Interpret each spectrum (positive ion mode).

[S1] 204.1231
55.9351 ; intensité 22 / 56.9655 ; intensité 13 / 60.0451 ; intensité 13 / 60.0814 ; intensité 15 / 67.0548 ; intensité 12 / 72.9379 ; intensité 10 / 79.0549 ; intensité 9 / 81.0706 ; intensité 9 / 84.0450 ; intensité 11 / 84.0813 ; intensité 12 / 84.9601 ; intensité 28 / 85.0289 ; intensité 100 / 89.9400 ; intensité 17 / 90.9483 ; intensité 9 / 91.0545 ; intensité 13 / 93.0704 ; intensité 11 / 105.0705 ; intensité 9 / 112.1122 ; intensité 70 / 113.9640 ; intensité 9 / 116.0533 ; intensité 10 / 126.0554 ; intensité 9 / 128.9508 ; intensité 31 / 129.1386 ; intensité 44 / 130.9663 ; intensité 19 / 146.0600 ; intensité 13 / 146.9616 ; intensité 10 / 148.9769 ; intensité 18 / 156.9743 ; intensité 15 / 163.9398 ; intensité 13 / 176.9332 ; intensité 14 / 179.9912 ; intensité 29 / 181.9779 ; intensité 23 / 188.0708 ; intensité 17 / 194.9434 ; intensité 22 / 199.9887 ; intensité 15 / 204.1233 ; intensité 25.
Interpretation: Composition C9H18NO4+; not identified further. This scan alone may not settle the call. Much of the strong signal is not assigned to this ion. RT 1.4 min.

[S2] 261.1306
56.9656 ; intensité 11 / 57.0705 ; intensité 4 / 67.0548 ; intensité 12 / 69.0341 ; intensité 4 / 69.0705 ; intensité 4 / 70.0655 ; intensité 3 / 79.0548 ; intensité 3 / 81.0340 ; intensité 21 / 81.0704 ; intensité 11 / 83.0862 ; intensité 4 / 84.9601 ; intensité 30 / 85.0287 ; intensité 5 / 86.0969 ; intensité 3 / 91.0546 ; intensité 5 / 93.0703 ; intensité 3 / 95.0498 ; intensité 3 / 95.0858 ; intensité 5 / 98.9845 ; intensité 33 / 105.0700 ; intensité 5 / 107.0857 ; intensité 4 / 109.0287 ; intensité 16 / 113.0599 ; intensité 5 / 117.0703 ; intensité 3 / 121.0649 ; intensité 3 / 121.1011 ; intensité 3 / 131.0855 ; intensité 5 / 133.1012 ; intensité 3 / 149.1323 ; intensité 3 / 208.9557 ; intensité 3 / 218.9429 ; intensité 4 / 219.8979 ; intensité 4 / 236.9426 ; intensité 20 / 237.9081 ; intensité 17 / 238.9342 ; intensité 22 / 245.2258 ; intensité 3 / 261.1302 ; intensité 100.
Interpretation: Best ion formula, uncertain: C10H22NaO6+. This ion alone may not settle the call. RT 1.4 min.
Peaks: 261.1302 C10H22NaO6+ precursor; 133.1012 C10H13+ (H9NaO6 lost); 131.0855 C10H11+ (H11NaO6 lost); 121.1011 C9H13+ (CH9NaO6 lost); 121.0649 C8H9O+ (C2H13NaO5 lost); 117.0703 C9H9+ (CH13NaO6 lost); 113.0599 C6H9O2+ (C4H13NaO4 lost); 109.0287 C6H5O2+ (C4H17NaO4 lost); 107.0857 C8H11+ (C2H11NaO6 lost); 105.0700 C8H9+ (C2H13NaO6 lost); 95.0858 C7H11+ (C3H11NaO6 lost); 95.0498 C6H7O+ (C4H15NaO5 lost); 93.0703 C7H9+ (C3H13NaO6 lost); 91.0546 C7H7+ (C3H15NaO6 lost); 85.0287 C4H5O2+ (C6H17NaO4 lost); 83.0862 C6H11+ (C4H11NaO6 lost); 81.0704 C6H9+ (C4H13NaO6 lost); 81.0340 C5H5O+ (C5H17NaO5 lost); 79.0548 C6H7+ (C4H15NaO6 lost); 69.0705 C5H9+ (C5H13NaO6 lost); 69.0341 C4H5O+ (C6H17NaO5 lost); 67.0548 C5H7+ (C5H15NaO6 lost); 57.0705 C4H9+

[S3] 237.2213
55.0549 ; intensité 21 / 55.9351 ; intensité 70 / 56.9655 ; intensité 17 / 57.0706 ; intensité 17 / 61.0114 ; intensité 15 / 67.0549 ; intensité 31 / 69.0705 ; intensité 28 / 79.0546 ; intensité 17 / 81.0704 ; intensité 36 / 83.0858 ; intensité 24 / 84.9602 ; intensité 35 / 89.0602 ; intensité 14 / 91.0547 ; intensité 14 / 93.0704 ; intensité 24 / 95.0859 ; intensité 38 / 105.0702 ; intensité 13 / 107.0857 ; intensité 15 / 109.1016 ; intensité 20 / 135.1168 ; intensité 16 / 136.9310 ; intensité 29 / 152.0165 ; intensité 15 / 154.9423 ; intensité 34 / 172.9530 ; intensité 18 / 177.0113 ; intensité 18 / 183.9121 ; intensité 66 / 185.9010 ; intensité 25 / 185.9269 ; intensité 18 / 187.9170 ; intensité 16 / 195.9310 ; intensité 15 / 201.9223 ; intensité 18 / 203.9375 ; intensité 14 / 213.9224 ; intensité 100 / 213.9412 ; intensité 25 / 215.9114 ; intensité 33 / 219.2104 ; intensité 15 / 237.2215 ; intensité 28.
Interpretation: Best ion formula, uncertain: C16H29O+. Much of the strong signal is not assigned to this ion. RT 1.5 min.

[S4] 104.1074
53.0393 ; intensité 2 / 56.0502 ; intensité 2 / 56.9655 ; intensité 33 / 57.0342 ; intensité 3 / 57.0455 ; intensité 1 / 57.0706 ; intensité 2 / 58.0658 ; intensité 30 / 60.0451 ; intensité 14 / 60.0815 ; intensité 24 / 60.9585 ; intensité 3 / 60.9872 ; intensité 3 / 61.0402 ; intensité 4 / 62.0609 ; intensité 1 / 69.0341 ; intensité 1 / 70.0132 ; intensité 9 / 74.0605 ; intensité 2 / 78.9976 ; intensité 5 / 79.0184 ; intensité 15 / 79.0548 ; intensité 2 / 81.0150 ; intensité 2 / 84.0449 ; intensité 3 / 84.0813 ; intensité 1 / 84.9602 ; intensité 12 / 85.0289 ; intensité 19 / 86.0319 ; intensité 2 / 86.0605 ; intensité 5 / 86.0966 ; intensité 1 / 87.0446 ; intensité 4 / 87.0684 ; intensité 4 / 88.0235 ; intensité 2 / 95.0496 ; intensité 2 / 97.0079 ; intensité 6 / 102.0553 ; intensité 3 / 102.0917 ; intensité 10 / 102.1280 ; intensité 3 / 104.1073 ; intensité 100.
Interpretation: Best ion formula, uncertain: C5H14NO+. RT 1.5 min.

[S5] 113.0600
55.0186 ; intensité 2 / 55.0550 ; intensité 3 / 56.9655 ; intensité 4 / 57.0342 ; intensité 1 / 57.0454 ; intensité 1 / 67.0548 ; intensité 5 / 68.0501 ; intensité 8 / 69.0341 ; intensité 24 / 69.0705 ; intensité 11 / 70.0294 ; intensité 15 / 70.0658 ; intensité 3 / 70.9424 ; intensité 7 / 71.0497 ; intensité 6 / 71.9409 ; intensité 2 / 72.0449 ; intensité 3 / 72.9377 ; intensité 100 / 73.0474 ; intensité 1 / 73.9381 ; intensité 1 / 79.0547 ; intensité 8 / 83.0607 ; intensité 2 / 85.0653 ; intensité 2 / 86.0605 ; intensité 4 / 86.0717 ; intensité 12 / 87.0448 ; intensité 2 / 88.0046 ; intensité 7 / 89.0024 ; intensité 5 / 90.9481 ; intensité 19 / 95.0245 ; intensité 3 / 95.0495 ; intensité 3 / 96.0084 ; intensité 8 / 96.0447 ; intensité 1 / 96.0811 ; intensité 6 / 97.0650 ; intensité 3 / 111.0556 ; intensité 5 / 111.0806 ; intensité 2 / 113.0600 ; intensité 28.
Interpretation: Best ion formula, uncertain: C6H9O2+. May be an in-source fragment. Much of the strong signal is not assigned to this ion. RT 1.5 min.

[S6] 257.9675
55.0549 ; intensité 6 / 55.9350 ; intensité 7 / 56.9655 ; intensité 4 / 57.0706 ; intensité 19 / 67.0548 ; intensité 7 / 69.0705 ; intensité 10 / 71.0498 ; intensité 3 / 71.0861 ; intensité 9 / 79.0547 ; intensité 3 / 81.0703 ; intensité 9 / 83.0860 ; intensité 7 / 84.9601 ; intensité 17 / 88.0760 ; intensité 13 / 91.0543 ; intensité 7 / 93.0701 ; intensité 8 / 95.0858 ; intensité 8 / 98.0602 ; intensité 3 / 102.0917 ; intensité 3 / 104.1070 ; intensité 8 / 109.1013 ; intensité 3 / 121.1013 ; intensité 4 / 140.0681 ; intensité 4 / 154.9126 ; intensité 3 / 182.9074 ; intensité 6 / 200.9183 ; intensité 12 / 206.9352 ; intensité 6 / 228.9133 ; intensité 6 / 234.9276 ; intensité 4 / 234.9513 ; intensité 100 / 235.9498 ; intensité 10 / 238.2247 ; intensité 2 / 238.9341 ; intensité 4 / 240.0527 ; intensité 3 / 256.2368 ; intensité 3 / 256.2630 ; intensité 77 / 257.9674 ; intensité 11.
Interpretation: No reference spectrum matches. Formula: undetermined. Low-mass fragments fit 57.0706 C4H9+, 55.0549 C4H7+. RT 1.5 min.

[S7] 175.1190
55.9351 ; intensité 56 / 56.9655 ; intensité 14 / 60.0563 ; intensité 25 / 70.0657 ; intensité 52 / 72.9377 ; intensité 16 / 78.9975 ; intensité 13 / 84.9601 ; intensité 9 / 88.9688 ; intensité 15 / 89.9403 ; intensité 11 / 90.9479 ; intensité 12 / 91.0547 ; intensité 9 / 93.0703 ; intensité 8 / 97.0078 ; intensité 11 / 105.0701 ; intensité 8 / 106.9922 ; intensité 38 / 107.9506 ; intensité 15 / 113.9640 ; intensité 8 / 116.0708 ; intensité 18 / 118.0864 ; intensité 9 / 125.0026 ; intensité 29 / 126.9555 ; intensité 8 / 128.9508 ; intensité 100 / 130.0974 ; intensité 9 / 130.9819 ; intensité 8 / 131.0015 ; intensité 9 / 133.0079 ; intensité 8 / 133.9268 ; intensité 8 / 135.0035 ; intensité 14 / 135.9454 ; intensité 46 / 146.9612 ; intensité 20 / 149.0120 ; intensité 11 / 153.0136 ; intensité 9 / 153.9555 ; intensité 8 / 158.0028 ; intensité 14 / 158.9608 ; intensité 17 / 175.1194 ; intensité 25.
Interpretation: Best ion formula, uncertain: C6H15N4O2+. Much of the strong signal is not assigned to this ion. RT 1.5 min.

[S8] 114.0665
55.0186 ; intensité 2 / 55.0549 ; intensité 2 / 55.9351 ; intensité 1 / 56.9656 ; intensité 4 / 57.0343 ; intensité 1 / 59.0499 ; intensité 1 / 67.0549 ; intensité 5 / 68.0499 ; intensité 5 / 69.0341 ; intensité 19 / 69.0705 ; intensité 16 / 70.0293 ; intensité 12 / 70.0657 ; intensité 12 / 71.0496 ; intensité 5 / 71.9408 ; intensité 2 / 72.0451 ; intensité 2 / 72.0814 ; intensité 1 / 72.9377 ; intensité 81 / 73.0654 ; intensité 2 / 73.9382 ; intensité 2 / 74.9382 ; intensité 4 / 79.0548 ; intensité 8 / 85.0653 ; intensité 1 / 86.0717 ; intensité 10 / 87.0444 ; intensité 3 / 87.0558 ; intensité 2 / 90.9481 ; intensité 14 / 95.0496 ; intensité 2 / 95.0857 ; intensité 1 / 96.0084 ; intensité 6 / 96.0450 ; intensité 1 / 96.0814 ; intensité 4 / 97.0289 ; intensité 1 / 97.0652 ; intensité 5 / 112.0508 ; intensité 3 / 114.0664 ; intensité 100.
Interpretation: Best ion formula, uncertain: C4H8N3O+. This scan alone may not settle the call. RT 1.5 min.

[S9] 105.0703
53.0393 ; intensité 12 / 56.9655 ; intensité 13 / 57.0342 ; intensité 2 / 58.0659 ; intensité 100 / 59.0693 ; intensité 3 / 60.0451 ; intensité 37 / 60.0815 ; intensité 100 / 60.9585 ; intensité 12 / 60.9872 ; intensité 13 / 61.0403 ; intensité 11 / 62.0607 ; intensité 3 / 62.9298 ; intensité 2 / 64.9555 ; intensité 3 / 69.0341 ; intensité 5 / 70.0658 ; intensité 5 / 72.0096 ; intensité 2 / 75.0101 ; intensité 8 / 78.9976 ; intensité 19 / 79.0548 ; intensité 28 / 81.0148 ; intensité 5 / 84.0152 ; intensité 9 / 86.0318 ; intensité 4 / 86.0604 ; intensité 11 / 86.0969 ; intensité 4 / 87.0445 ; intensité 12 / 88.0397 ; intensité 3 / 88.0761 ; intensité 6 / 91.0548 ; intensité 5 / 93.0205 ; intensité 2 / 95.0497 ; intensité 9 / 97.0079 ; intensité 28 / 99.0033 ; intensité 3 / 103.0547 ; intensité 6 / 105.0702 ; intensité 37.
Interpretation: Best ion formula, uncertain: C8H9+. May be an in-source fragment. RT 1.5 min.

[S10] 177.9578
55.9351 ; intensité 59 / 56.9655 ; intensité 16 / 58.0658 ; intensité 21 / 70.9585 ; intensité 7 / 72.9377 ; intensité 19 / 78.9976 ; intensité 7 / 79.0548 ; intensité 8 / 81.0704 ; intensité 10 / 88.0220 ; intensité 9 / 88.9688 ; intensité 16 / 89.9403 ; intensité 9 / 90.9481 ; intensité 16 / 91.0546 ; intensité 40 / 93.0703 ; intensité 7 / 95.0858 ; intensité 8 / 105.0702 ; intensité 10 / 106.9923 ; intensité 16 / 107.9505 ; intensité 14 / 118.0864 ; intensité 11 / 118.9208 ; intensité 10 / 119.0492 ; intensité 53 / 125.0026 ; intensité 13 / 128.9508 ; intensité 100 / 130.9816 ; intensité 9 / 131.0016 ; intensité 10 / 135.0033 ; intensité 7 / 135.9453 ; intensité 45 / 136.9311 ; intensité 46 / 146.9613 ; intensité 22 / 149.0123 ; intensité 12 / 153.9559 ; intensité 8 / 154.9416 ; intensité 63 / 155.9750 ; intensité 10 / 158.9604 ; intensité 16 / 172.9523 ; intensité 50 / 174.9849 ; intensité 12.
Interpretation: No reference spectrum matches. Formula: undetermined. RT 1.5 min.

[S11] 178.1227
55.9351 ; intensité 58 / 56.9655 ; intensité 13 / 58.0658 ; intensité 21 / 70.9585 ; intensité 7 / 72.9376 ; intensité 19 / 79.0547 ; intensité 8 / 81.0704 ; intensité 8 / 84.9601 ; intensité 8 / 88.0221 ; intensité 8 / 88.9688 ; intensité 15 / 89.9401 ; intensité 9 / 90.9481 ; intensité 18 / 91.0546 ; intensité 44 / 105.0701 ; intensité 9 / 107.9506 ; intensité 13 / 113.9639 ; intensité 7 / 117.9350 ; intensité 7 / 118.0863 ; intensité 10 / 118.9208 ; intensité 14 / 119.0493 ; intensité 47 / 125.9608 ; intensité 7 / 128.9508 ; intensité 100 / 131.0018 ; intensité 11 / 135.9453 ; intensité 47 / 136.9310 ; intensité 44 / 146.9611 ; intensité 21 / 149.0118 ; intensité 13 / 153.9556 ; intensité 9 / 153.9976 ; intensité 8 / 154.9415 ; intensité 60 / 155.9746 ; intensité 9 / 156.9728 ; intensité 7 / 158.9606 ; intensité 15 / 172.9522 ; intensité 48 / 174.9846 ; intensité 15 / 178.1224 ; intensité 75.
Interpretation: Best ion formula, uncertain: C11H16NO+. This scan alone may not settle the call. Much of the strong signal is not assigned to this ion. RT 1.5 min.

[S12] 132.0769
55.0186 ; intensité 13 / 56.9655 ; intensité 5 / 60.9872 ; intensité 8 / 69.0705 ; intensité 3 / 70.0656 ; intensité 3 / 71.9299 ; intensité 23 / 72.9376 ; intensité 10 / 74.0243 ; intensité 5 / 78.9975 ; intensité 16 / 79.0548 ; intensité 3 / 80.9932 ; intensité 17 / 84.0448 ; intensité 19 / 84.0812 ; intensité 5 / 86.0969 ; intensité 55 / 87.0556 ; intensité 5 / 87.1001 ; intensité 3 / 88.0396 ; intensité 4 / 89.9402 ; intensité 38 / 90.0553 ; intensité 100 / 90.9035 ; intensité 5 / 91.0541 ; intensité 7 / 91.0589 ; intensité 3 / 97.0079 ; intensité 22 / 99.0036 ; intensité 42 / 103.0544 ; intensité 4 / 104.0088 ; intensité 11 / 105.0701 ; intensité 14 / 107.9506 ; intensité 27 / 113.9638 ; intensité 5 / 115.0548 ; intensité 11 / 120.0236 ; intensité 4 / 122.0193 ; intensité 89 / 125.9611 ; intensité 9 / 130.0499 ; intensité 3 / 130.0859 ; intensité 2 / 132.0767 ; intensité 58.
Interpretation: [M+H]+ of C4H9N3O2, probably Creatine, CN(CC(=O)O)C(=N)N. Much of the strong signal is not assigned to this ion. RT 1.5 min.

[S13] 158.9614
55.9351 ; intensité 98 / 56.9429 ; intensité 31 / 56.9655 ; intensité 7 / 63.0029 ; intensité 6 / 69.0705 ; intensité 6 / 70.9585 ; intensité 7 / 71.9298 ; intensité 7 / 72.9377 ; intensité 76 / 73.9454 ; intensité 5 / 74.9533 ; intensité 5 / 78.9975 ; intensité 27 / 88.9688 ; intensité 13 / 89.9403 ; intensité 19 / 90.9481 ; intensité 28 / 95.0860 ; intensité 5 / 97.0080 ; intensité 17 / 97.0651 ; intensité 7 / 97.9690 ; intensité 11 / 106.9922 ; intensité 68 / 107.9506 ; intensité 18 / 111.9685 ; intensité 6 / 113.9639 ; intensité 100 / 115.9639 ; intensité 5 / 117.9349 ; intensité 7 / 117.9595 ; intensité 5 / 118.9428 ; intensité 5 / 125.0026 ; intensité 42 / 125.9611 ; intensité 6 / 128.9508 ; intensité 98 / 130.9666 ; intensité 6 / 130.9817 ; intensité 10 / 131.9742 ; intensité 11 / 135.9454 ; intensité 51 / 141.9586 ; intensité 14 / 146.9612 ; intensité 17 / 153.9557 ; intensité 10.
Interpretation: Reads as inorganic or metal-containing ion. RT 1.5 min.

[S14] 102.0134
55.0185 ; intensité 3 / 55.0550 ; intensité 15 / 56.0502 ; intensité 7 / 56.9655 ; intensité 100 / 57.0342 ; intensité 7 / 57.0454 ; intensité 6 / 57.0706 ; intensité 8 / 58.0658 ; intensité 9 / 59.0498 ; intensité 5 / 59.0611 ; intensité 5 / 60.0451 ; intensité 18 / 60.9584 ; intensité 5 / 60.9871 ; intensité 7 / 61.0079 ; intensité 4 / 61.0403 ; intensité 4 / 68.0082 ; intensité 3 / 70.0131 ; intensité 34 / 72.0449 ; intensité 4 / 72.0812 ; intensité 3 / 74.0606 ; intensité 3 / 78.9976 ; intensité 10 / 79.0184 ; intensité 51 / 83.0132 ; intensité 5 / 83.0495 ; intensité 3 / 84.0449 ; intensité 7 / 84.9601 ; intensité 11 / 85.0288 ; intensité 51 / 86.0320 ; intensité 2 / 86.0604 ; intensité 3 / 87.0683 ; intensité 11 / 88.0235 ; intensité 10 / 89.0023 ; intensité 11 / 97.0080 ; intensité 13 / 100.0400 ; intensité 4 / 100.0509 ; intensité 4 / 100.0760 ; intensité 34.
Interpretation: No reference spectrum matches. Formula: undetermined. Low-mass fragments fit 57.0342 C3H5O+. RT 1.5 min.

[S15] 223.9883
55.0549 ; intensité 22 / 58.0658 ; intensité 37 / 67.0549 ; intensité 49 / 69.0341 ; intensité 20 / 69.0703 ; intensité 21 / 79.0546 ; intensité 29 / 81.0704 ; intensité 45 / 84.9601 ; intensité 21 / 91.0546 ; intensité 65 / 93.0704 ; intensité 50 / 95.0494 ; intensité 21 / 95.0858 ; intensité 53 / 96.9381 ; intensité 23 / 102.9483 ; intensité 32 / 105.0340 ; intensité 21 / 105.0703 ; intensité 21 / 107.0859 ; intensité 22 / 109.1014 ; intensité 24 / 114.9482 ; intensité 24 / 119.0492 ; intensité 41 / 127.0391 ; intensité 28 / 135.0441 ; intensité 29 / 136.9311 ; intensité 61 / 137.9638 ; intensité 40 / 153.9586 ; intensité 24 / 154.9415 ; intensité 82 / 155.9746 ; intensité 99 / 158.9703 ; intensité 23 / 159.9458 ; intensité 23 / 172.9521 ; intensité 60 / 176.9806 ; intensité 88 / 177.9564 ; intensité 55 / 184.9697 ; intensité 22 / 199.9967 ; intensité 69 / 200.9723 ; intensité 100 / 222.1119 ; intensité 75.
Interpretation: Reads as inorganic or metal-containing ion. This scan alone may not settle the call. RT 1.6 min.

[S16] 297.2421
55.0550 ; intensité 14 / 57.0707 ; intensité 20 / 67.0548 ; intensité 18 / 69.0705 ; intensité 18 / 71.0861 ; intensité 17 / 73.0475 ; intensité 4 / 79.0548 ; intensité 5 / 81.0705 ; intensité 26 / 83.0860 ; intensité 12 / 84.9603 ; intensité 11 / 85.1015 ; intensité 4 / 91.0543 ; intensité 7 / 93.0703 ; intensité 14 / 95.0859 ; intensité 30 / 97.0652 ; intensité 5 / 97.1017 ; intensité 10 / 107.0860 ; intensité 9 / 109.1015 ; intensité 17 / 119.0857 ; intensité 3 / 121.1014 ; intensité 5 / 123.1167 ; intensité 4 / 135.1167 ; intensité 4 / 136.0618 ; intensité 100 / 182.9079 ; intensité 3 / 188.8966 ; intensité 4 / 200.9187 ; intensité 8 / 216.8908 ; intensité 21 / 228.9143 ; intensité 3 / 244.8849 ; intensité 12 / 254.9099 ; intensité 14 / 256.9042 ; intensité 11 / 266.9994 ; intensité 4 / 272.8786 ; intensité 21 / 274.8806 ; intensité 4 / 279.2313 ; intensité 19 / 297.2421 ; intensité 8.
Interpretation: Composition C18H33O3+; not identified further. RT 1.6 min.
Peaks: 297.2421 C18H33O3+ precursor; 279.2313 C18H31O2+ (H2O lost); 135.1167 C10H15+ (C8H18O3 lost); 121.1014 C9H13+ (C9H20O3 lost); 109.1015 C8H13+ (C10H20O3 lost); 107.0860 C8H11+ (C10H22O3 lost); 97.1017 C7H13+; 97.0652 C6H9O+; 95.0859 C7H11+; 93.0703 C7H9+; 91.0543 C7H7+; 83.0860 C6H11+; 81.0705 C6H9+; 79.0548 C6H7+; 71.0861 C5H11+; 69.0705 C5H9+; 67.0548 C5H7+; 57.0707 C4H9+; 55.0550 C4H7+

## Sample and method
Organism or sample type: Mus musculus
Acquired on: Q Exactive
Material: heart slices
Latitude and longitude as deposited: 35.19 N, 97.44 W
Extract: methanol-water (1:1)
Method: C8 column, positive mode, Q Exactive
Study: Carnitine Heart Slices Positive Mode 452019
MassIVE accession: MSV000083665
